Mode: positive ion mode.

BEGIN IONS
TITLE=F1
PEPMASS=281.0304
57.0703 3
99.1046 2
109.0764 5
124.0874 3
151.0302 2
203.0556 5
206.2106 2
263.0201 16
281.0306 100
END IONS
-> Precursor loses H2O to 263.0201. Low-mass fragments fit 57.0703 C4H9+. Formula candidates: C6H15KN2O6P+ 0.11. Retention 499 s. Collision energy 40.

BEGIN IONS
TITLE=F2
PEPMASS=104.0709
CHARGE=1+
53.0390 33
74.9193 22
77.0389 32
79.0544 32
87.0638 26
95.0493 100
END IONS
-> Ion formula probably C4H10NO2+. Some main peaks are unassigned, so the spectrum may be mixed. Retention 499 s. Collision energy 40.

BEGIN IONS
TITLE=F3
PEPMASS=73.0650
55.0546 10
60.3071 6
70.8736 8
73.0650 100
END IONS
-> Ion formula C4H9O+; adduct and structure open. A better scan would help confirm this. Retention 500 s. Collision energy 40.

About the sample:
MS platform: Thermo Q Exactive HF-X Orbitrap
This injection: method: positive ion data-dependent MS/MS; run type: pooled QC; chromatography: HILIC; SeQuant ZIC- pHILIC (150 x 2.1mm,5um); material: Blood (serum)
Project: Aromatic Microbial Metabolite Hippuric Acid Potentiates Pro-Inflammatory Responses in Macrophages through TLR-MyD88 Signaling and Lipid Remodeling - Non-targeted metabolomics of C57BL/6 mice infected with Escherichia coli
